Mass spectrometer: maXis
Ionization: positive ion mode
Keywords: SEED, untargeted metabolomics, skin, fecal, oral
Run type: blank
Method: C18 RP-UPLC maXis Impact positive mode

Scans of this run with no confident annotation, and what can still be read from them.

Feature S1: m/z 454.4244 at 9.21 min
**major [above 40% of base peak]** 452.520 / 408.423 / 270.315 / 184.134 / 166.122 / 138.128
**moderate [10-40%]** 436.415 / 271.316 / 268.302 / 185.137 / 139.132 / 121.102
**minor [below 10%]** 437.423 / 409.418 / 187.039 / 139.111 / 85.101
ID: [M+H]+ of C28H55NO3; a weak lead is 10-(octadecylamino)-10-oxodecanoic acid, CCCCCCCCCCCCCCCCCCNC(=O)CCCCCCCCC(=O)O or something close to it. Class: Fatty Acyls.
Chance of each structure for C28H55NO3 [M+H]+: 10-(octadecylamino)-10-oxodecanoic acid, CCCCCCCCCCCCCCCCCCNC(=O)CCCCCCCCC(=O)O 0.68; not listed 0.32
Peak formulas, by exact mass: 85.101 C6H13+; 121.102 C9H13+; 138.128 C9H16N+; 139.111 C9H15O+; 166.122 C10H16NO+; 184.134 C10H18NO2+; 268.302 C18H38N+; 270.315 C18H40N+; 408.423 C27H54NO+ loss of CH2O2; 436.415 C28H54NO2+ loss of H2O

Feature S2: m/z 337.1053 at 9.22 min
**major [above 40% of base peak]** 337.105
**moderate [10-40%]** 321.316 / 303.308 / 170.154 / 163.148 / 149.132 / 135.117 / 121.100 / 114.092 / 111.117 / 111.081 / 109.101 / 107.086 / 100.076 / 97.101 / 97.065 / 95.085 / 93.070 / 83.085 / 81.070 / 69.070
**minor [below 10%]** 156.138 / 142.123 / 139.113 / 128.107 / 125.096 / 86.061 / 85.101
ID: Best ion formula, uncertain: C18H18NaO5+. A better scan would help confirm this.

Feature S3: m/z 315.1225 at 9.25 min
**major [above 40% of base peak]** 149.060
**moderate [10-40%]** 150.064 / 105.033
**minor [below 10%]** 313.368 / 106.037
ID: Likely Diethylene glycol dibenzoate, O=C(OCCOCCOC(=O)c1ccccc1)c1ccccc1 or a close isomer (C18H18O5, [M+H]+).
Chance of each structure for C18H18O5 [M+H]+: Diethylene glycol dibenzoate, O=C(OCCOCCOC(=O)c1ccccc1)c1ccccc1 0.42; not listed 0.58
Peak formulas, by exact mass: 105.033 C7H5O+; 149.060 C9H9O2+

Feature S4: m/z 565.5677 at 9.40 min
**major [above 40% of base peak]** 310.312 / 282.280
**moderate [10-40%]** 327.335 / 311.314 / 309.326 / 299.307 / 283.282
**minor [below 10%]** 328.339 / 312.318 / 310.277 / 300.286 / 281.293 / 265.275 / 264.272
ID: Likely N-[2-(hexadecanoylamino)ethyl]octadecanamide, CCCCCCCCCCCCCCCCCC(=O)NCCNC(=O)CCCCCCCCCCCCCCC or a close isomer (C36H72N2O2, [M+H]+). Class: Fatty Acyls.
Chance of each structure for C36H72N2O2 [M+H]+: N-[2-(hexadecanoylamino)ethyl]octadecanamide, CCCCCCCCCCCCCCCCCC(=O)NCCNC(=O)CCCCCCCCCCCCCCC 0.73; not listed 0.27
Peak formulas, by exact mass: 281.293 C18H37N2+; 282.280 C18H36NO+; 299.307 C18H39N2O+; 309.326 C20H41N2+; 310.277 C19H36NO2+; 310.312 C20H40NO+; 327.335 C20H43N2O+

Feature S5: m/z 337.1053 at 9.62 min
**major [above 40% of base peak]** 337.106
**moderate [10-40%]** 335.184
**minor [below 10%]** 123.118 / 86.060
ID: Best ion formula, uncertain: C18H18NaO5+. A better scan would help confirm this.

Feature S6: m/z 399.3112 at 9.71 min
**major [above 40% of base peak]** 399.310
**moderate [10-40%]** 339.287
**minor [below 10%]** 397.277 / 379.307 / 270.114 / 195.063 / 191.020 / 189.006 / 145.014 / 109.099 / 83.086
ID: Best ion formula, uncertain: C23H43O5+.

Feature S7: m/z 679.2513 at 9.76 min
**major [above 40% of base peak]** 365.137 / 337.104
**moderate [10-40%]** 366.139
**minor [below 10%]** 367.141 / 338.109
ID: Tentative formulas, best first: C40H39O10+ 0.13.

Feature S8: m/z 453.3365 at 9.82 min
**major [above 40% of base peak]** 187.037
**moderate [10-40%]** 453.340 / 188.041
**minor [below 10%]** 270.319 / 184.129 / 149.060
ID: Best ion formula, uncertain: C30H45O3+. Another ion of the same compound would help confirm this.
Peak formulas, by exact mass: 149.060 C9H9O2+; 187.037 C11H7O3+; 453.340 C30H45O3+ (precursor)

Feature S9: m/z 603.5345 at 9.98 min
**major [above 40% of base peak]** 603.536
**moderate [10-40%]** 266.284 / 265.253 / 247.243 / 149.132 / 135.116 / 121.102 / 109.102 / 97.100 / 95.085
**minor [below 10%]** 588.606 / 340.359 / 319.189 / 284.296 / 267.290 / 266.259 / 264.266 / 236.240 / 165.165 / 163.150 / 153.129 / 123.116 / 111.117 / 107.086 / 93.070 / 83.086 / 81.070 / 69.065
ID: Ion C39H71O4+, likely [M+H-H2O]+ of C39H72O5; structure open. Class: Glycerolipids. A better scan would help confirm this.
Peak formulas, by exact mass: 81.070 C6H9+; 83.086 C6H11+; 93.070 C7H9+; 95.085 C7H11+; 97.100 C7H13+; 107.086 C8H11+; 109.102 C8H13+; 111.117 C8H15+; 121.102 C9H13+; 123.116 C9H15+; 135.116 C10H15+; 149.132 C11H17+; 153.129 C10H17O+; 163.150 C12H19+; 165.165 C12H21+; 247.243 C18H31+; 265.253 C18H33O+; 603.536 C39H71O4+ (precursor)

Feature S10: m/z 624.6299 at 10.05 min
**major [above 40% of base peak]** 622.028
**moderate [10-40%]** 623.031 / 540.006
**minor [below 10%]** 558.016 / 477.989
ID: Best ion formula, uncertain: C40H82NO3+. Some main peaks are unassigned, so the spectrum may be mixed.

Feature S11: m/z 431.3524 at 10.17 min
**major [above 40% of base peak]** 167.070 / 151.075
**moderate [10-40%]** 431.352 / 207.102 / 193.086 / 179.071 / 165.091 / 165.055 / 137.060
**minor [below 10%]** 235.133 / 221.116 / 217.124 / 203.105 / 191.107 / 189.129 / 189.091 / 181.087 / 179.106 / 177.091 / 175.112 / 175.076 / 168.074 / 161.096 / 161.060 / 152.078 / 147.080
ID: Ion C28H47O3+, likely [M+H]+ of C28H46O3; structure open.
Chance of each structure for C28H46O3 [M+H]+: CC1=C(C)C2=C(CCC(C)(CCCC(C)CCCC(C)CCCC(C)C)O2)C(=O)C1=O 0.11; CC(=CCC1=C(O)C(C)=C(C)C(=O)C1=O)CCCC(C)CCCC(C)CCCC(C)C 0.06; Cc1c(O)cc2c(c1C)OC(C)(CCCC(C)CCCC(C)CCCC(C)C)CC2=O 0.05; Cc1c(O)cc2c(c1C=O)OC(C)(CCCC(C)CCCC(C)CCCC(C)C)CC2 0.03; not listed 0.75
Peak formulas, by exact mass: 137.060 C8H9O2+; 151.075 C9H11O2+; 161.060 C10H9O2+; 161.096 C11H13O+; 165.055 C9H9O3+; 165.091 C10H13O2+; 167.070 C9H11O3+; 175.076 C11H11O2+; 177.091 C11H13O2+; 179.071 C10H11O3+; 179.106 C11H15O2+; 181.087 C10H13O3+; 189.091 C12H13O2+; 191.107 C12H15O2+; 193.086 C11H13O3+; 203.105 C13H15O2+; 207.102 C12H15O3+; 217.124 C14H17O2+; 221.116 C13H17O3+; 235.133 C14H19O3+; 431.352 C28H47O3+ (precursor)

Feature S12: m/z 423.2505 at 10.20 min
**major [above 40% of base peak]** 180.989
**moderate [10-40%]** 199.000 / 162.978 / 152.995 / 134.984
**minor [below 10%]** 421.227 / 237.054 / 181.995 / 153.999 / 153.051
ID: Ion C20H40O7P+, likely [M+H]+ of C20H39O7P; structure open. A better scan would help confirm this.
Chance of each structure for C20H39O7P [M+H]+: dibutyl 2-dibutoxyphosphorylbutanedioate, CCCCOC(=O)CC(C(=O)OCCCC)P(=O)(OCCCC)OCCCC 0.30; (1,4-dioctoxy-1,4-dioxobutan-2-yl)phosphonic acid, CCCCCCCCOC(=O)CC(C(=O)OCCCCCCCC)P(=O)(O)O 0.11; not listed 0.59
Peak formulas, by exact mass: 134.984 C3H4O4P+; 152.995 C3H6O5P+; 162.978 C4H4O5P+; 180.989 C4H6O6P+; 199.000 C4H8O7P+; 237.054 C8H14O6P+

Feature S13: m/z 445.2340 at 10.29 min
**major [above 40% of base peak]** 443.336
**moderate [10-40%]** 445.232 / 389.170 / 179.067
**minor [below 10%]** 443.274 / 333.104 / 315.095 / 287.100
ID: Best ion formula, uncertain: C20H39NaO7P+. Some main peaks are unassigned, so the spectrum may be mixed.

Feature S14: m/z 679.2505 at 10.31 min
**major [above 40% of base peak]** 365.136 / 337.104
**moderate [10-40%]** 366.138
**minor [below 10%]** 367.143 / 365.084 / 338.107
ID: Tentative formulas, best first: C29H43O18+ 0.09.

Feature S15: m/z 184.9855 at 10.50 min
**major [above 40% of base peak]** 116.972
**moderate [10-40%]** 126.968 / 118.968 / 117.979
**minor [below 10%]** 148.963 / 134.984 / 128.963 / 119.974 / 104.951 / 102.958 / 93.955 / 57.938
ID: Likely inorganic or metal-containing ion.
